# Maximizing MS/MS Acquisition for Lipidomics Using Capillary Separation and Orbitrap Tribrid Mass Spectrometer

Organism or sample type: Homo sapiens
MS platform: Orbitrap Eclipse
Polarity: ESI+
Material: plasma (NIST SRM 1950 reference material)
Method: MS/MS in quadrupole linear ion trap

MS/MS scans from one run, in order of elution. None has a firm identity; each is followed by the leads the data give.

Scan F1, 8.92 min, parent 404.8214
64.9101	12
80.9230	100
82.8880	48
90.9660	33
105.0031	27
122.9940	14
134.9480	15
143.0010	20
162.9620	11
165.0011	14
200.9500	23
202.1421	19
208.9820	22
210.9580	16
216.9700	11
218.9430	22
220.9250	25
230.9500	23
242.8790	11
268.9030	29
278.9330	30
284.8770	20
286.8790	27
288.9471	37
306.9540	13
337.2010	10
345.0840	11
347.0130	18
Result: Reads as inorganic or metal-containing ion. Estimated probability 0.65.

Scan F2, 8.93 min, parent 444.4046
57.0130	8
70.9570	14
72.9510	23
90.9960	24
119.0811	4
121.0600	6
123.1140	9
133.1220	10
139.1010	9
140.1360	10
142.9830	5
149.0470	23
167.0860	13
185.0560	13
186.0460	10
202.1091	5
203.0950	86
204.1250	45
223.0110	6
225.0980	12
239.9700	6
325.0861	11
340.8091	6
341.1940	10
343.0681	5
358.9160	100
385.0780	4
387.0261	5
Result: Ion formula probably C26H54NO4+. Some main peaks are unassigned, so the spectrum may be mixed.

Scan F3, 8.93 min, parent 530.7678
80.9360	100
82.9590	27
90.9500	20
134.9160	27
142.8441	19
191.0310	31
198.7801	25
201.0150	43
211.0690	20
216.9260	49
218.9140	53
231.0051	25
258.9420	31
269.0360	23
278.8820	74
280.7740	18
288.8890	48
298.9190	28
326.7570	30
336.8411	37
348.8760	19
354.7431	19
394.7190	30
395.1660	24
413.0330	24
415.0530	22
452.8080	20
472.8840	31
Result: Reads as inorganic or metal-containing ion. Estimated probability 0.65.

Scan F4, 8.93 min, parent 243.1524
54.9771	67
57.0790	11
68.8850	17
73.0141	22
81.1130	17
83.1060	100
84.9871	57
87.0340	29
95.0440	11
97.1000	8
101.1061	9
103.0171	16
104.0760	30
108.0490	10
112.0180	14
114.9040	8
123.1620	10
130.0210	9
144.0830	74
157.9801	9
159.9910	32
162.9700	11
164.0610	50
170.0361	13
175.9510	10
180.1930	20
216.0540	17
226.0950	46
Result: Ion formula probably C12H23N2OS+. A better scan would help confirm this. Some main peaks are unassigned, so the spectrum may be mixed.

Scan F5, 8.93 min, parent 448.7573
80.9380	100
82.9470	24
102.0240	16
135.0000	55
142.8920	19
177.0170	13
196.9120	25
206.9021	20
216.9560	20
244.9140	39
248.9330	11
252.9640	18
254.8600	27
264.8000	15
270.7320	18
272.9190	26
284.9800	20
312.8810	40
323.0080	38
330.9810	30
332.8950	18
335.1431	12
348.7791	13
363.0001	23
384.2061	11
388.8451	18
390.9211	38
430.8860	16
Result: Reads as inorganic or metal-containing ion. Estimated probability 0.65.

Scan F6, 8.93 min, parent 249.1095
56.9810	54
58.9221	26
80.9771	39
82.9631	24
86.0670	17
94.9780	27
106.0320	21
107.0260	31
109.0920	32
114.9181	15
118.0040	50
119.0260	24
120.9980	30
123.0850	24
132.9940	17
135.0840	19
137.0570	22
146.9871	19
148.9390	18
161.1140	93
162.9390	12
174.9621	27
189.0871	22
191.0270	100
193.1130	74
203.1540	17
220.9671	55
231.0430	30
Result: Ion formula probably C12H18NaO4+. This ion alone may not settle the call.

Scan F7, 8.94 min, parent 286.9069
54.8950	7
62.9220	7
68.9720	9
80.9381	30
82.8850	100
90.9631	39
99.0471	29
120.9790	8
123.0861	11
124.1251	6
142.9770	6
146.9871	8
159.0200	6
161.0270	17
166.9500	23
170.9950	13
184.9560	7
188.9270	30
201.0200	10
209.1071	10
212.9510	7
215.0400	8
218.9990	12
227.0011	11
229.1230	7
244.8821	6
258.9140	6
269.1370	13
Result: Reads as inorganic or metal-containing ion. A better scan would help confirm this. Estimated probability 0.78.

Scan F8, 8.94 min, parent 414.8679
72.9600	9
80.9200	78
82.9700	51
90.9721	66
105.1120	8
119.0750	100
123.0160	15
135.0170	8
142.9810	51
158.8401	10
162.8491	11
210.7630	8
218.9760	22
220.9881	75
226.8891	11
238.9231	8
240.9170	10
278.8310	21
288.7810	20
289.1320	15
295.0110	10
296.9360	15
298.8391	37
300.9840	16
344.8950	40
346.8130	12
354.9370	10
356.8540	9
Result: Reads as inorganic or metal-containing ion. Estimated probability 0.65.

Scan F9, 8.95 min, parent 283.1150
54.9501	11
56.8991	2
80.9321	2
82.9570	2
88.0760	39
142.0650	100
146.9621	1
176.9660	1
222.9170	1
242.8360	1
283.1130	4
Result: Unknown.

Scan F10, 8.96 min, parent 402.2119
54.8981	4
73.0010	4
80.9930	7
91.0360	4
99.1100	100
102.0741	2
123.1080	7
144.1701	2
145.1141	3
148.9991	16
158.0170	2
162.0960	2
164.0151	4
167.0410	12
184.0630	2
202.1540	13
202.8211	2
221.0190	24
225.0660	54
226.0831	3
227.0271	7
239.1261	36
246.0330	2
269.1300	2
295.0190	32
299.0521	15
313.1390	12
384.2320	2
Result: Reads as siloxane background ion. A better scan would help confirm this. Estimated probability 0.93.

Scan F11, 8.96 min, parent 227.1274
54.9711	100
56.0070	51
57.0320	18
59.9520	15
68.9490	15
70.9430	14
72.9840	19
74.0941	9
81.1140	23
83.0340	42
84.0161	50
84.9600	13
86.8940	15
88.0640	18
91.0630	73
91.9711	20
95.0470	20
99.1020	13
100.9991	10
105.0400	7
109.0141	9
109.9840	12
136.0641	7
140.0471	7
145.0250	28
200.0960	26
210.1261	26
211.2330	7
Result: The ion is C12H19O4+. A better scan would help confirm this. Some main peaks are unassigned, so the spectrum may be mixed.

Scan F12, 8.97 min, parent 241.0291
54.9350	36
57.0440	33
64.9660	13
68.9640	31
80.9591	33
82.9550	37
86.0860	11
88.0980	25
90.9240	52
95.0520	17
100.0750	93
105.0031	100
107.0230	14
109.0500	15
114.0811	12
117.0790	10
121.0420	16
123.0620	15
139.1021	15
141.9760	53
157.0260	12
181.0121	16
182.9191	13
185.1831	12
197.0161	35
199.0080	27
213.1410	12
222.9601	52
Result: Ion formula probably C12H10NaO2S+. This ion alone may not settle the call. Some main peaks are unassigned, so the spectrum may be mixed.

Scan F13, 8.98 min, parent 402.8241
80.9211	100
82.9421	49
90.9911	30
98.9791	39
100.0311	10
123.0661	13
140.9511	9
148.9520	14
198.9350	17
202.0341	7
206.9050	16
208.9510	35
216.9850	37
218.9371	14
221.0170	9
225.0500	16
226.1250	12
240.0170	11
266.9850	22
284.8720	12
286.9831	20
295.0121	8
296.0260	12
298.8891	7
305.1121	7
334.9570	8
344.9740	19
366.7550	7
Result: Reads as inorganic or metal-containing ion. Estimated probability 0.65.

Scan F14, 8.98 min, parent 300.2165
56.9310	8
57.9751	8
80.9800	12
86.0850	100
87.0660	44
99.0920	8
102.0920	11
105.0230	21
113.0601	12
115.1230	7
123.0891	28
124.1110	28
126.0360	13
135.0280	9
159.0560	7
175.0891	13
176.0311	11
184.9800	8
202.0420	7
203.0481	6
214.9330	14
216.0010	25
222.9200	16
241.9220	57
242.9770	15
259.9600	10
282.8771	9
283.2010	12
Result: Ion formula probably C16H30NO4+. A better scan would help confirm this. Some main peaks are unassigned, so the spectrum may be mixed.

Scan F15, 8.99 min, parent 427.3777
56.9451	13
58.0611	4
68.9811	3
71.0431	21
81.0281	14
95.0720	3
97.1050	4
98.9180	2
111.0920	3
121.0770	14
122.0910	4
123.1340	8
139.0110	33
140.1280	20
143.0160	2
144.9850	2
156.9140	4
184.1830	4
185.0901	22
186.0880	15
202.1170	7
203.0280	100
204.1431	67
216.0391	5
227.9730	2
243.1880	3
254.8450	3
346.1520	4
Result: Ion formula probably C26H51O4+. A better scan would help confirm this. Some main peaks are unassigned, so the spectrum may be mixed.

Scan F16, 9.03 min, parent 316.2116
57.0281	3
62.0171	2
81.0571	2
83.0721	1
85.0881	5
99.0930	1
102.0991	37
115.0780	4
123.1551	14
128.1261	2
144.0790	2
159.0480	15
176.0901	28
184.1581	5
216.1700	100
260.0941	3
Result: The ion is C16H30NO5+. A better scan would help confirm this.

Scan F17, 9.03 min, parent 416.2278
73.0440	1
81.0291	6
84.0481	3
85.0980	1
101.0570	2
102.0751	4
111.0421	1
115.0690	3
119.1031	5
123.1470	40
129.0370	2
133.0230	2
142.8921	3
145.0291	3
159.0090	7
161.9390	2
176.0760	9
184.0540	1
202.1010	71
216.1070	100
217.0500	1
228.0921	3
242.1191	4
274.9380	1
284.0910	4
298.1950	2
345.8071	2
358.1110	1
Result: The ion is C20H34NO8+. A better scan would help confirm this. Some main peaks are unassigned, so the spectrum may be mixed.

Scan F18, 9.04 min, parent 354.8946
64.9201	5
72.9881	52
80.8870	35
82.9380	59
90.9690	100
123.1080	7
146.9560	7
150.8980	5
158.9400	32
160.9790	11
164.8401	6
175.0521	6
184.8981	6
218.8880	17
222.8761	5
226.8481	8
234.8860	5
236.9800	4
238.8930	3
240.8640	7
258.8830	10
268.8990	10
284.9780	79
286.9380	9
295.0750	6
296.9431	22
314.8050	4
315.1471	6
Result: Reads as inorganic or metal-containing ion. Estimated probability 0.65.

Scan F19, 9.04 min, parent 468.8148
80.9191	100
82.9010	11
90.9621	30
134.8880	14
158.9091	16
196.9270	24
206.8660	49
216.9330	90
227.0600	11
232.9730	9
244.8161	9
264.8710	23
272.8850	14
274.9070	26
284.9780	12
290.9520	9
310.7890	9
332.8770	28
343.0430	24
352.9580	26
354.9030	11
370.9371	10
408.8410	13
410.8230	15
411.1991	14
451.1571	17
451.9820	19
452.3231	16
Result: Reads as inorganic or metal-containing ion. Estimated probability 0.65.
